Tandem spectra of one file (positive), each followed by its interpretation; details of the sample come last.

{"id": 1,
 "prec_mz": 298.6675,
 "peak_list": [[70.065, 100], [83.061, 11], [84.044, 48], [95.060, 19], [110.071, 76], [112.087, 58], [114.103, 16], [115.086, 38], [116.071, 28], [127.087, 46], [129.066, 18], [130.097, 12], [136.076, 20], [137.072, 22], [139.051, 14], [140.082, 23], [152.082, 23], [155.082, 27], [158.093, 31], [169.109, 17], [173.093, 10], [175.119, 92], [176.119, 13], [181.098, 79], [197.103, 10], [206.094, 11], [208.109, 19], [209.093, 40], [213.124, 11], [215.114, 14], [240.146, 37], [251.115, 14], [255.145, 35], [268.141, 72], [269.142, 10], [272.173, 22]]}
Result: Low-mass fragments fit 95.060 C5H7N2+, 84.044 C4H6NO+, 83.061 C4H7N2+, 70.065 C4H8N+. Often a marker: 84.044 (glutamate or glutamine fragment), 70.065 (proline immonium); isomers are possible. Elutes at 0.5 min.

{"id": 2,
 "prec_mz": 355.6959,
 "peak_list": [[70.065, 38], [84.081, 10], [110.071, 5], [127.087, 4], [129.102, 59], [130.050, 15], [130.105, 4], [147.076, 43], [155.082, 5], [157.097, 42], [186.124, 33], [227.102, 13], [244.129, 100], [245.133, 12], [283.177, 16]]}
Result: Low-mass fragments fit 130.050 C5H8NO3+, 84.081 C5H10N+, 70.065 C4H8N+. Often a marker: 70.065 (proline immonium); isomers are possible. Elutes at 0.6 min.

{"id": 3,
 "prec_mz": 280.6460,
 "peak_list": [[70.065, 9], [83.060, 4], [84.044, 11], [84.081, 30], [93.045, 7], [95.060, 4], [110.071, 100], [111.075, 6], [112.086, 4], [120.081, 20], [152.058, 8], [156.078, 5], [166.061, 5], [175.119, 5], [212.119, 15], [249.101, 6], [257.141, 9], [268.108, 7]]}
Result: Low-mass fragments fit 70.065 C4H8N+. Elutes at 0.5 min.

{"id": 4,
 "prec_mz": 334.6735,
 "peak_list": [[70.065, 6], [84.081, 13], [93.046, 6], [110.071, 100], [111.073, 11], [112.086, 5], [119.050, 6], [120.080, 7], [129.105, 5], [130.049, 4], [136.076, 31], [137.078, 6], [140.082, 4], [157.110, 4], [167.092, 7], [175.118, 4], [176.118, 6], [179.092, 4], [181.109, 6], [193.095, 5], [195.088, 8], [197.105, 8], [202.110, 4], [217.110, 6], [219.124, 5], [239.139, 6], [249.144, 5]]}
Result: Low-mass fragments fit 120.080 C8H10N+, 84.081 C5H10N+, 70.065 C4H8N+. Elutes at 0.5 min.

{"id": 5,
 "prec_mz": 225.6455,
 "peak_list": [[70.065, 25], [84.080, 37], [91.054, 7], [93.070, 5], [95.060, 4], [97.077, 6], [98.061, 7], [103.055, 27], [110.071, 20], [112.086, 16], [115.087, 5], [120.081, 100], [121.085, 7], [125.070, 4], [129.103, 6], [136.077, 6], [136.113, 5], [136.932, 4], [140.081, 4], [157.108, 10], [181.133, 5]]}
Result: Unknown. Elutes at 0.5 min.

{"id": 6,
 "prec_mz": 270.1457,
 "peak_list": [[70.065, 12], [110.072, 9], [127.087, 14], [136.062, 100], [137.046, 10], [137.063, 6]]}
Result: Composition C12H20N3O4+; not identified further. This scan alone may not settle the call. Elutes at 0.4 min.

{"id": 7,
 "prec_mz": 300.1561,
 "peak_list": [[70.065, 43, "C4H8N+"], [84.045, 25, "C4H6NO+"], [84.081, 9, "C5H10N+"], [95.061, 11, "C5H7N2+"], [110.071, 100, "C5H8N3+"], [112.087, 26, "C5H10N3+"], [114.101, 8], [115.087, 24, "C5H11N2O+"], [116.071, 21, "C5H10NO2+"], [120.081, 9, "C8H10N+"], [127.087, 23, "C6H11N2O+"], [129.066, 7, "C5H9N2O2+"], [130.098, 8, "C5H12N3O+"], [136.076, 17, "C8H10NO+"], [137.073, 12], [140.082, 15, "C6H10N3O+"], [152.083, 11, "C9H12O2+•"], [155.083, 13], [157.098, 14, "C7H13N2O2+"], [158.093, 16, "C6H12N3O2+"], [169.110, 13], [173.092, 11, "C7H13N2O3+"], [175.119, 53], [181.098, 39, "C9H13N2O2+"], [182.099, 9], [185.099, 8], [197.105, 8], [209.093, 31, "C10H13N2O3+"], [213.124, 13, "C10H17N2O3+"], [215.117, 8], [240.146, 21, "C12H20N2O3+•"], [251.114, 8], [255.147, 18], [268.142, 43], [272.171, 15], [297.168, 23]]}
Result: [M+H]+ of C13H21N3O5; a weak lead is Ser-Pro-Pro, NC(CO)C(=O)N1CCCC1C(=O)N1CCCC1C(=O)O or something close to it. This scan alone may not settle the call. Elutes at 0.5 min.
Possible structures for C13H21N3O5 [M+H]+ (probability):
  Ser-Pro-Pro, NC(CO)C(=O)N1CCCC1C(=O)N1CCCC1C(=O)O (59%)
  other (41%)

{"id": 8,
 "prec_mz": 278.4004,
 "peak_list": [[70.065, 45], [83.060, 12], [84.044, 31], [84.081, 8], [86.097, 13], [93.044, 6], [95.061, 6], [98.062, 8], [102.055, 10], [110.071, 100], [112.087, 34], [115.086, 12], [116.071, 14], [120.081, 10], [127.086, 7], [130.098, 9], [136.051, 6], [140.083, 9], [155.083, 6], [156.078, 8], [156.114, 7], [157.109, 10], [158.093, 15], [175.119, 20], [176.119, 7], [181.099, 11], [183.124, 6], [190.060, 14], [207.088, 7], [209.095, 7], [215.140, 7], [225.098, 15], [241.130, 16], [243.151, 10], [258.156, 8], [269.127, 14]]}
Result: Low-mass fragments fit 70.065 C4H8N+. Often a marker: 70.065 (proline immonium); isomers are possible. Elutes at 0.6 min.

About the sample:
Sample origin: Homo sapiens
MS platform: maXis
Run details: extract: methanol; method: Vials; time: time point 5; material: saliva
Data set: SEED - Saliva Metabolomics
Repository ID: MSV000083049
